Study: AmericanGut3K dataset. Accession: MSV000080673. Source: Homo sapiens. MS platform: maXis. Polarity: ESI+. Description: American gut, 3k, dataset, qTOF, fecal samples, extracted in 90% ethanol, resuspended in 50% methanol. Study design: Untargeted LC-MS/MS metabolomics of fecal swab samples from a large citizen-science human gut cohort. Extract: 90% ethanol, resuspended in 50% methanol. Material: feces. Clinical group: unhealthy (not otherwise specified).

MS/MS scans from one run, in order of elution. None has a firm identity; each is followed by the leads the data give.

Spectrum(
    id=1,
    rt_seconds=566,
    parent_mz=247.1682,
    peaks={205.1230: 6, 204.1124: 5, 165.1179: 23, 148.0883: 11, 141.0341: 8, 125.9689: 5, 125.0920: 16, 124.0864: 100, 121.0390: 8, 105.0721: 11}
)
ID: Ion formula probably C12H19N6+. A better scan would help confirm this.

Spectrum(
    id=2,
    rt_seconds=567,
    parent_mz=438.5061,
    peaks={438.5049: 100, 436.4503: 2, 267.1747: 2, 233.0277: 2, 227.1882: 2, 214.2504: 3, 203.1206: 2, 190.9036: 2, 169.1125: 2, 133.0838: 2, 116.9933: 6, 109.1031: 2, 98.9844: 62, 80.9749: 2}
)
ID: Likely inorganic or metal-containing ion.

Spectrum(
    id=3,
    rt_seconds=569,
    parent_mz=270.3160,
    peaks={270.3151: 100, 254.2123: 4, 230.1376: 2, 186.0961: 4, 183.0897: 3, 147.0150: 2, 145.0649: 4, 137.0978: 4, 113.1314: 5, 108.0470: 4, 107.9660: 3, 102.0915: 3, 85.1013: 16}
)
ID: Peaks explained: 113.1314 C8H17+, 85.1013 C6H13+. Composition C18H40N+; not identified further.

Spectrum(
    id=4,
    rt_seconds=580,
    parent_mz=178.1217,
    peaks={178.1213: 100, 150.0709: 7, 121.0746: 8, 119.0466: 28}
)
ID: Composition C11H16NO+; not identified further. A better scan would help confirm this.

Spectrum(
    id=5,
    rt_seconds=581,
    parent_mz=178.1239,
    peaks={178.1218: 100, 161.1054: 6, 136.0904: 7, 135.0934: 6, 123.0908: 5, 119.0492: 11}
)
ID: Losses from the precursor: C3H9N to 119.0492. Ion formula probably C11H16NO+. A better scan would help confirm this.

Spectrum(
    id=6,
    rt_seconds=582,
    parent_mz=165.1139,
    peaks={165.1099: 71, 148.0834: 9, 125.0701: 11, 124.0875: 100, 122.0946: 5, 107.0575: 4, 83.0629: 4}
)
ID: Tentative formulas, best first: C8H13N4+, score 0.09. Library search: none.

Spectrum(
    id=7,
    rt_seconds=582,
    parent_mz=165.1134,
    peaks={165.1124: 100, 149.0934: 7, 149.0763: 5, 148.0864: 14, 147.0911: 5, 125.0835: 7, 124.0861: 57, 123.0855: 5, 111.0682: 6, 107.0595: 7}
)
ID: Losses from the precursor: NH3 to 148.0864. Composition C8H13N4+; not identified further. A better scan would help confirm this.

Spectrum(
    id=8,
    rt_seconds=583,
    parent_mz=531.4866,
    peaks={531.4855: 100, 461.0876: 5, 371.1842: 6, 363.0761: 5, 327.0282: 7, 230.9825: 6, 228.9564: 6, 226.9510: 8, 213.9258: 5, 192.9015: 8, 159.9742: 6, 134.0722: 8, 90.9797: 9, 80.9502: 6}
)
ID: Ion formula probably C32H64N2NaO2+. Another ion of the same compound would help confirm this.

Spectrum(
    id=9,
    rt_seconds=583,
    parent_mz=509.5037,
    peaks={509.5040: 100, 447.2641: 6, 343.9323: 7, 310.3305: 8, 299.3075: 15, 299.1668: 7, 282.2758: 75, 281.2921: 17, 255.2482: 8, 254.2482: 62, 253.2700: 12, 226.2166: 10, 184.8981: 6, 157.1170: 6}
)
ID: Ion formula probably C32H65N2O2+. A better scan would help confirm this.

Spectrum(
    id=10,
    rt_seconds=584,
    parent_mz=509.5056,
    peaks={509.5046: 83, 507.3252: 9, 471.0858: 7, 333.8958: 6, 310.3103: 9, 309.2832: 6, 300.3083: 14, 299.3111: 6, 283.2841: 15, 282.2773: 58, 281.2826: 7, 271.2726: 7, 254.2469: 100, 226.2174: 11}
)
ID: Ion formula probably C32H65N2O2+. A better scan would help confirm this.
Ranked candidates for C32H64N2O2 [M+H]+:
  N-[2-(tetradecanoylamino)ethyl]hexadecanamide, CCCCCCCCCCCCCCCC(=O)NCCNC(=O)CCCCCCCCCCCCC: 0.11
  N-[4-(tetradecanoylamino)butyl]tetradecanamide, CCCCCCCCCCCCCC(=O)NCCCCNC(=O)CCCCCCCCCCCCC: 0.03
  something else: 0.86

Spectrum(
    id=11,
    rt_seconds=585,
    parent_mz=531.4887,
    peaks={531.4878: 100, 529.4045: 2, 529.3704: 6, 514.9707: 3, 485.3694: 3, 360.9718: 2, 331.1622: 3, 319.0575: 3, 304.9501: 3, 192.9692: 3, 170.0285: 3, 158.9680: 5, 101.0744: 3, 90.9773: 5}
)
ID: Ion formula probably C32H64N2NaO2+. Another ion of the same compound would help confirm this.

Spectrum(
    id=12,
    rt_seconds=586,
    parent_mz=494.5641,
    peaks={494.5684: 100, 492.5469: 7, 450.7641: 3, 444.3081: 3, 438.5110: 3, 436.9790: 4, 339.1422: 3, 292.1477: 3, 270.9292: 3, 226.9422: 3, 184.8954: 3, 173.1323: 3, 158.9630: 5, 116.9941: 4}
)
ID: Ion formula probably C34H72N+. A better scan would help confirm this.

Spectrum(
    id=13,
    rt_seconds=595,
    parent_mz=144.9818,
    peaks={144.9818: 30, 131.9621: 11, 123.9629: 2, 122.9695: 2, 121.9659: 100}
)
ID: Likely inorganic or metal-containing ion.

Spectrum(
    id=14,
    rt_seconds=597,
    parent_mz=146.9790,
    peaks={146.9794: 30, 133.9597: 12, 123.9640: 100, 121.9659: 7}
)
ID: Likely inorganic or metal-containing ion.

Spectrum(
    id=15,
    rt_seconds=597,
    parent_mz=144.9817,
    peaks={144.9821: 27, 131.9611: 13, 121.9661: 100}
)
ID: Likely inorganic or metal-containing ion.
